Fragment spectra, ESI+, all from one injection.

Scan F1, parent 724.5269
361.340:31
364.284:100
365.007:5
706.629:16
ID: Ion formula probably C41H75NO7P+. A better scan would help confirm this. (p = 0.70). Elutes at 55.2 min.

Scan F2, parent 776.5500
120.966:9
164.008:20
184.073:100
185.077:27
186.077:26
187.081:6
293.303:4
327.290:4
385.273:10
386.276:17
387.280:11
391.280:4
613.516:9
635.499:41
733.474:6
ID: Ion formula probably C45H77NO7P+. What was isolated is the M+2 isotope of that ion. (p = 0.70). Elutes at 55.3 min.

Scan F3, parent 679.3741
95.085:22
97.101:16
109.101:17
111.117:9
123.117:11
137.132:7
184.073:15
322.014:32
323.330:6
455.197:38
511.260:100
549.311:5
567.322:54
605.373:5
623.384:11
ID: Small ions: 123.117 C9H15+, 111.117 C8H15+, 109.101 C8H13+, 97.101 C7H13+, 95.085 C7H11+. No confident formula. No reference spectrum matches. Elutes at 55.3 min.

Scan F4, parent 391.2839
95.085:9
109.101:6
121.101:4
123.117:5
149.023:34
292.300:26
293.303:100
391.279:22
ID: Composition C24H39O4+; not identified further. A better scan would help confirm this. Much of the strong signal is not assigned to this ion. Elutes at 55.4 min.

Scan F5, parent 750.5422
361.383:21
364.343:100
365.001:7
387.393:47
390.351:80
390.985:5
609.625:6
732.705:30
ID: Composition C43H77NO7P+; not identified further. A better scan would help confirm this. Much of the strong signal is not assigned to this ion. Elutes at 55.7 min.

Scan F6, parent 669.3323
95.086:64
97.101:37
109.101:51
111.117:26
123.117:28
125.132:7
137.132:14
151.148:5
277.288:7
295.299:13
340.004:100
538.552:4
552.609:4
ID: Small ions: 125.132 C9H17+, 123.117 C9H15+, 111.117 C8H15+, 109.101 C8H13+, 97.101 C7H13+, 95.086 C7H11+. No confident formula. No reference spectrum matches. Elutes at 56.1 min.

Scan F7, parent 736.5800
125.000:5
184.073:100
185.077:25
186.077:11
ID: Assigned ions: 184.073 C5H15NO4P+, 125.000 C2H6O4P+. Tentatively the lipid PC O-32:0;O (C40H82NO8P, [M+H]+). (p = 0.83). Elutes at 56.2 min.

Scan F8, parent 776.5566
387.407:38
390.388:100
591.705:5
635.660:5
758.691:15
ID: Composition C45H79NO7P+; not identified further. Class: Glycerophospholipids. A better scan would help confirm this. (p = 0.98). Elutes at 56.3 min.

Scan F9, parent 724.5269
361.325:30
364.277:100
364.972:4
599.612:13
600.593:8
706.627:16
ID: Ion formula probably C41H75NO7P+. A better scan would help confirm this. (p = 0.76). Elutes at 56.3 min.

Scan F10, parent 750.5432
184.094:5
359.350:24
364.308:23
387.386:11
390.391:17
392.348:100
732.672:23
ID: Ion formula probably C43H77NO7P+. A better scan would help confirm this. Elutes at 56.8 min.

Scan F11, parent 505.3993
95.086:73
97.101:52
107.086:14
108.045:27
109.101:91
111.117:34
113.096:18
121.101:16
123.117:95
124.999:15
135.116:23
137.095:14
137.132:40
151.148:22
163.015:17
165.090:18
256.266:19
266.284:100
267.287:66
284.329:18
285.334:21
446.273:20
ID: Small ions: 151.148 C11H19+, 123.117 C9H15+, 121.101 C9H13+, 111.117 C8H15+, 109.101 C8H13+, 107.086 C8H11+, 97.101 C7H13+, 95.086 C7H11+. Tentative formulas, best first: C30H53N2O4+ (score 0.28, explains 85%). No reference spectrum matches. Elutes at 57.1 min.

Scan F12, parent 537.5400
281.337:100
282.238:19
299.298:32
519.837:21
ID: Ion formula probably C34H69N2O2+. A better scan would help confirm this. Much of the strong signal is not assigned to this ion. Elutes at 57.2 min.

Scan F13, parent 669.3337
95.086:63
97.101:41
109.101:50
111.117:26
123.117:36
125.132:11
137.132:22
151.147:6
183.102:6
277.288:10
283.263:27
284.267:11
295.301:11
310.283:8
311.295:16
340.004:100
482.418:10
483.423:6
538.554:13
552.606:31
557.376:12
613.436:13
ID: Small ions: 125.132 C9H17+, 123.117 C9H15+, 111.117 C8H15+, 109.101 C8H13+, 97.101 C7H13+, 95.086 C7H11+. No confident formula. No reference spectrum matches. Elutes at 57.2 min.

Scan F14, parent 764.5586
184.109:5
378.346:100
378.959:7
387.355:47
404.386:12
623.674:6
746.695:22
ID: Ion formula probably C44H79NO7P+. A better scan would help confirm this. (p = 0.78). Elutes at 57.2 min.

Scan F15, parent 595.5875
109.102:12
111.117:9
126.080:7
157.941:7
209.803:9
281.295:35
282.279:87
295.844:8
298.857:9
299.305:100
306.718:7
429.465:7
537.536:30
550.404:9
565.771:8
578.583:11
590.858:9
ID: Small ions: 111.117 C8H15+, 109.102 C8H13+. No confident formula. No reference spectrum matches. Elutes at 57.2 min.

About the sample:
Organism or sample type: Homo sapiens
MS platform: LTQ Orbitrap Velos
This injection: treatment: icMERS-CoV infection; method: lipidomics LC-MS/MS, HSST3 column, positive mode; time: 12 h; material: primary lung fibroblasts
Project: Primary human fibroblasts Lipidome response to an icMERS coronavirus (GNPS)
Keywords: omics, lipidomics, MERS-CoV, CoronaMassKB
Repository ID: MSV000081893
